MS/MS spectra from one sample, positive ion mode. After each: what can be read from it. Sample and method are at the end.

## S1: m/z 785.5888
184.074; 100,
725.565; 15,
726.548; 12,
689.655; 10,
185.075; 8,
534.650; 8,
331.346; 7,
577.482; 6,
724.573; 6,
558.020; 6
Likely the lipid PC 36:3 (C44H82NO8P, [M+H]+). The selected precursor is its M+1 isotope peak. Estimated probability 0.70. RT = 8.2 min

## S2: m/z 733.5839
184.072; 100,
185.076; 14,
460.407; 13,
135.101; 13 (C6H15O3+),
253.164; 10,
182.895; 10,
397.758; 10,
715.398; 10,
535.984; 9,
617.915; 9
Ion formula probably C40H82N2O7P+. Estimated probability 0.57. RT = 8.1 min

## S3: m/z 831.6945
184.074; 100,
689.642; 34,
264.274; 14,
631.602; 14,
425.394; 13,
185.081; 13 (C9H13O4+),
363.130; 12,
256.961; 11,
166.948; 11,
652.225; 11
A weak lead: SM 42:0;O4, C47H97N2O8P, [M+H-H2O]+. Estimated probability 0.68. RT = 7.4 min

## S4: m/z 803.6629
184.072; 100,
661.620; 31,
689.644; 12,
185.081; 12 (C9H13O4+),
662.382; 11,
124.999; 10,
149.139; 10,
97.099; 10,
296.190; 10,
264.268; 9 (C18H34N+)
Ion formula probably C45H92N2O7P+. Estimated probability 0.57. RT = 7.8 min

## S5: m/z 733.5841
184.073; 100,
498.946; 12,
155.179; 11 (C11H23+),
643.995; 11,
633.567; 11,
653.328; 11,
177.120; 11,
151.939; 11,
575.510; 10,
191.106; 9 (C12H15O2+)
A weak lead: SM 35:1;O3, C40H81N2O7P, [M+H]+. Estimated probability 0.57. RT = 8.1 min

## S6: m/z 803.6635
184.074; 100,
661.611; 29,
185.079; 17,
662.606; 12,
86.095; 9,
557.240; 8,
118.038; 7,
124.999; 7,
367.374; 7,
660.604; 7 (C39H83NO4P+)
Ion formula probably C45H92N2O7P+. RT = 8.0 min

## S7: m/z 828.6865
184.073; 100,
630.613; 15,
811.672; 13,
137.135; 12,
282.280; 11 (C18H36NO+),
186.078; 11,
131.008; 10,
652.902; 10,
591.510; 10 (C34H72O5P+),
359.232; 9 (C19H36O4P+)
Ion formula probably C48H95NO7P+. Estimated probability 0.57. RT = 7.8 min

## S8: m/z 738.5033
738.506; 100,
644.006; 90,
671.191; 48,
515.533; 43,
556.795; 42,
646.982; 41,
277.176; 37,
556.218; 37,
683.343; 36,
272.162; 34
Ion formula probably C41H73NO8P+. This scan alone may not settle the call. RT = 6.1 min

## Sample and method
Acquired on: maXis
Study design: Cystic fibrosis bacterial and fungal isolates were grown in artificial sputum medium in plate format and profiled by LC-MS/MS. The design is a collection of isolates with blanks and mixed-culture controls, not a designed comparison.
Run type: blank
Title: CF Strains ASM Media
